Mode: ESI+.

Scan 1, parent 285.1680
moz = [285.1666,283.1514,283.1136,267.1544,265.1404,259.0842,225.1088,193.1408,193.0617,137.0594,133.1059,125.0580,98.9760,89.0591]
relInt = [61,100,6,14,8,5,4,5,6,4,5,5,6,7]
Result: Formula: undetermined. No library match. RT 2.9 min.

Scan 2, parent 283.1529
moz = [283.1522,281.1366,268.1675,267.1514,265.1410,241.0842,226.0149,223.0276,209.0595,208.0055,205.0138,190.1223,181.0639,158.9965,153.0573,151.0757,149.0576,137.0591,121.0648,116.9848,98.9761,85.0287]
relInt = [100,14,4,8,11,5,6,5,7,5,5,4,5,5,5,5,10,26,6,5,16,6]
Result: By mass alone: 151.0757 C9H11O2+, 121.0648 C8H9O+, 85.0287 C4H5O2+. Formula: undetermined. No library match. RT 2.9 min.

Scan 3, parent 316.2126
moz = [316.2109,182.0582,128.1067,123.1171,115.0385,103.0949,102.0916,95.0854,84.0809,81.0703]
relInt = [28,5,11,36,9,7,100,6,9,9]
label = ["precursor","","C7H14NO+ (C9H16O4 lost)","C9H15+ (C7H15NO5 lost)","C5H7O3+","","C5H12NO+","C7H11+","C5H10N+","C6H9+"]
Result: Likely formula C16H29NO5 ([M+H]+, ion C16H30NO5+). RT 3.0 min.
Structure candidates for C16H29NO5 [M+H]+, most likely first: COC(=O)CCC(=O)OCCN1C(C)(C)CC(O)CC1(C)C: 0.11 | CC1(C)CC(OC(=O)CCCC(=O)O)CC(C)(C)N1CCO (in silico): 0.03 | COC(=O)CCC(=O)OC1CC(C)(C)N(CCO)C(C)(C)C1 (in silico): 0.03 | not listed: 0.83

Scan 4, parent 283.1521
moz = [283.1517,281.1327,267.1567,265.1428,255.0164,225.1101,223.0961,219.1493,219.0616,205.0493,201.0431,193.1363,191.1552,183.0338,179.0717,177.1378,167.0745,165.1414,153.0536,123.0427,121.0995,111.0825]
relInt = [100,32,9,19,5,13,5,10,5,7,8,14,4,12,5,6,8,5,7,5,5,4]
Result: Tentative composition C13H24NaO5+. Possibly formed in the source. RT 3.0 min.

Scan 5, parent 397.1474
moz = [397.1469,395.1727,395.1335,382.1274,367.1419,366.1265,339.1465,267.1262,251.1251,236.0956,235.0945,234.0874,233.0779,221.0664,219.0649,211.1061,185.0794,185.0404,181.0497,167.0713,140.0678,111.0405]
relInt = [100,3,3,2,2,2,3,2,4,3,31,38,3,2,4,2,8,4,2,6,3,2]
label = ["precursor","","","","","","","","C12H20NaO4+ (C5H6O5 lost)","","C11H16NaO4+ (C6H10O5 lost)","C11H15NaO4+•","C11H14NaO4+ (C6H12O5 lost)","C8H13O7+ (C9H13NaO2 lost)","","","C7H14NaO4+","","C9H9O4+","C9H11O3+","",""]
Result: [M+Na]+ of C17H26O9; a weak lead is Dihydrosyringin, COc1cc(CCCO)cc(OC)c1OC1OC(CO)C(O)C(O)C1O or something close to it. Likely class: Organooxygen compounds. RT 3.1 min.
Structure candidates for C17H26O9 [M+Na]+, most likely first: Dihydrosyringin, COc1cc(CCCO)cc(OC)c1OC1OC(CO)C(O)C(O)C1O: 0.50 | not listed: 0.50

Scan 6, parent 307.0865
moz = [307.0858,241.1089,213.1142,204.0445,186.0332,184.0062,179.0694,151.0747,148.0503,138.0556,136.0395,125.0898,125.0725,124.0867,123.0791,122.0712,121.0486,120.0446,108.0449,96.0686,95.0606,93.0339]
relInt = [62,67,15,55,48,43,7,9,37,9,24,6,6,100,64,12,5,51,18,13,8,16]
label = ["precursor","C13H13N4O+ (H2O2S lost)","C12H13N4+ (CH2O3S lost)","C6H10N3O3S+ (C7H5N lost)","C6H8N3O2S+ (C7H7NO lost)","C7H6NO3S+ (C6H9N3 lost)","","","C7H6N3O+ (C6H9NO2S lost)","C7H8NO2+ (C6H7N3OS lost)","C7H6NO2+ (C6H9N3OS lost)","","","C6H10N3+ (C7H5NO3S lost)","C6H9N3+•","C6H8N3+ (C7H7NO3S lost)","","C7H6NO+ (C6H9N3O2S lost)","C6H6NO+ (C7H9N3O2S lost)","","C5H7N2+","C6H5O+"]
Result: Likely Cc1cc(C)nc(NS(=O)(=O)c2ccc(NC=O)cc2)n1 (C13H14N4O3S, [M+H]+). Likely class: Benzene and substituted derivatives. RT 3.3 min.
Structure candidates for C13H14N4O3S [M+H]+, most likely first: Cc1cc(C)nc(NS(=O)(=O)c2ccc(NC=O)cc2)n1: 0.72 | not listed: 0.28

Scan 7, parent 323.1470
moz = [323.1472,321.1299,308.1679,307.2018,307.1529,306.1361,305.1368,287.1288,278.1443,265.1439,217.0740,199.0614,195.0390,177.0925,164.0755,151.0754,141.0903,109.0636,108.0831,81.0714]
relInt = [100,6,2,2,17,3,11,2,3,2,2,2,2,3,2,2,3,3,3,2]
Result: Tentative composition C15H24NaO6+. RT 3.3 min.

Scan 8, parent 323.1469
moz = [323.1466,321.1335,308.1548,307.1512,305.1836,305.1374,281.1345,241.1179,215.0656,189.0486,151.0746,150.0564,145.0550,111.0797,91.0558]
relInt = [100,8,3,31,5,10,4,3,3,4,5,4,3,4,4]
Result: Tentative composition C15H24NaO6+. RT 3.3 min.

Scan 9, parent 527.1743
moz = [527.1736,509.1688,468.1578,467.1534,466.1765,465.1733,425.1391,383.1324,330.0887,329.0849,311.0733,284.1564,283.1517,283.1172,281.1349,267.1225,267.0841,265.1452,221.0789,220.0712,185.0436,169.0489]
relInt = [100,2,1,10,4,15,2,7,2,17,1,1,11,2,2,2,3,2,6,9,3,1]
label = ["precursor","","","C20H28NaO11+ (C2H4O2 lost)","","C21H30NaO10+ (CH2O3 lost)","","C16H24NaO9+ (C6H8O4 lost)","","C12H18NaO9+ (C10H14O4 lost)","C12H16NaO8+","","C13H24NaO5+","C14H19O6+","","C14H19O5+","C11H16NaO6+","","C10H14NaO4+","C10H13NaO4+•","","C8H9O4+"]
Result: Likely formula C22H32O13 ([M+Na]+, ion C22H32NaO13+). RT 3.4 min.
Structure candidates for C22H32O13 [M+Na]+, most likely first: COc1cc(CC(O)CO)ccc1OC1OC(COC(=O)CC(C)(O)CC(=O)O)C(O)C(O)C1O (in silico): 0.10 | not listed: 0.90

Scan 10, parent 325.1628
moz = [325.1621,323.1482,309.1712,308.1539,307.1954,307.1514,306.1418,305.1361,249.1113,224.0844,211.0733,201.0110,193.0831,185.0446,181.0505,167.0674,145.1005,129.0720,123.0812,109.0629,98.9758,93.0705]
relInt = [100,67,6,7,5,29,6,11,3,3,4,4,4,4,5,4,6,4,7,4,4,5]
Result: Tentative composition C15H26NaO6+. A better scan would help confirm this. RT 3.4 min.

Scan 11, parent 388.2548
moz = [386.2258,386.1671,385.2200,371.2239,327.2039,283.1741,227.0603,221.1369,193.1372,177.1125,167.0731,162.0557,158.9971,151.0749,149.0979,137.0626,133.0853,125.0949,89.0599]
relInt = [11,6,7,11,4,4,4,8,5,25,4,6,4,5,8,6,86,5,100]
label = ["","","","","","","","","","C8H17O4+","","C9H8NO2+","","C9H11O2+","","","C6H13O3+","","C4H9O2+"]
Result: Likely Octaethylene glycol, OCCOCCOCCOCCOCCOCCOCCOCCO (C16H34O9, [M+NH4]+). Likely class: Organooxygen compounds. RT 3.4 min.
Structure candidates for C16H34O9 [M+NH4]+, most likely first: Octaethylene glycol, OCCOCCOCCOCCOCCOCCOCCOCCO: 0.88 | not listed: 0.12

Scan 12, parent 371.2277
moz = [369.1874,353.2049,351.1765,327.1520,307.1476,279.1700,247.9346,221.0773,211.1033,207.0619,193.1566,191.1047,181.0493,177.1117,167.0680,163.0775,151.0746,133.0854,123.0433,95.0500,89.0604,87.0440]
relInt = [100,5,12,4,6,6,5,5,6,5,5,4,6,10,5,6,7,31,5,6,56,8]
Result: Tentative composition C16H35O9+. RT 3.4 min.

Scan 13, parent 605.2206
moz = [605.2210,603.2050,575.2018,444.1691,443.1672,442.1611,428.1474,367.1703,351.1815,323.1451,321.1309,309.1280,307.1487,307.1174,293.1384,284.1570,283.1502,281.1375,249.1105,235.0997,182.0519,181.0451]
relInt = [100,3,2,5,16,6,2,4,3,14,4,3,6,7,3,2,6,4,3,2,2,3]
label = ["precursor","","","","C22H28NaO8+ (C6H10O5 lost)","C22H27NaO8+•","","C26H23O2+","C19H27O6+","","C15H22NaO6+","C23H17O+","C24H19+","C16H19O6+","C16H21O5+","C22H20+•","","","C12H18NaO4+","","",""]
Result: Likely formula C28H38O13 ([M+Na]+, ion C28H38NaO13+). RT 3.5 min.
Structure candidates for C28H38O13 [M+Na]+, most likely first: COc1cc(C2c3cc(OC)c(OC4OC(CO)C(O)C(O)C4O)c(OC)c3CC(CO)C2CO)cc(OC)c1O: 0.15 | Lyoniresinol 9'-glucoside, COc1cc(C2c3c(cc(OC)c(O)c3OC)CC(CO)C2COC2OC(CO)C(O)C(O)C2O)cc(OC)c1O: 0.15 | 5,5'-Dimethoxylariciresinol 4-O-glucoside, COc1cc(CC2COC(c3cc(OC)c(OC4OC(CO)C(O)C(O)C4O)c(OC)c3)C2CO)cc(OC)c1O: 0.06 | Lyoniresinol 9-glucoside, COc1cc(C2c3c(cc(OC)c(O)c3OC)CC(COC3OC(CO)C(O)C(O)C3O)C2CO)cc(OC)c1O: 0.04 | not listed: 0.60

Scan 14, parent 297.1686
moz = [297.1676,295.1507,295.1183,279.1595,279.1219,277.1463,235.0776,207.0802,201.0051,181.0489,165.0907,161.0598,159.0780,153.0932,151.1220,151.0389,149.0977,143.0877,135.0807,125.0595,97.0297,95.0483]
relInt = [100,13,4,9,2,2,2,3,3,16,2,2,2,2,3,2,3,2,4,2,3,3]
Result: Mass differences fit H2O to 279.1595. By mass alone: 151.0389 C8H7O3+, 135.0807 C9H11O+, 125.0595 C7H9O2+. Formula: undetermined. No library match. RT 3.5 min.

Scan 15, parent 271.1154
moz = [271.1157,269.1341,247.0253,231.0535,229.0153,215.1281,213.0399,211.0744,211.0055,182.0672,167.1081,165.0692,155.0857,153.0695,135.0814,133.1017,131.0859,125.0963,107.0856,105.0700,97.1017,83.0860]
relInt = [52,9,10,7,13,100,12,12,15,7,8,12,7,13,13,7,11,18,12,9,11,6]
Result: By mass alone: 155.0857 C12H11+, 133.1017 C10H13+, 131.0859 C10H11+, 107.0856 C8H11+, 105.0700 C8H9+, 97.1017 C7H13+, 83.0860 C6H11+. Formula: undetermined. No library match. RT 3.6 min.

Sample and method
Source: Homo sapiens
Instrument: maXis
Preparation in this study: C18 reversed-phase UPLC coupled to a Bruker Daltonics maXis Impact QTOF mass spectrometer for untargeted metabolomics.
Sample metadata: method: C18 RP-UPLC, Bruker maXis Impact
Data set: ONR Fecal match - ONR Plasma match
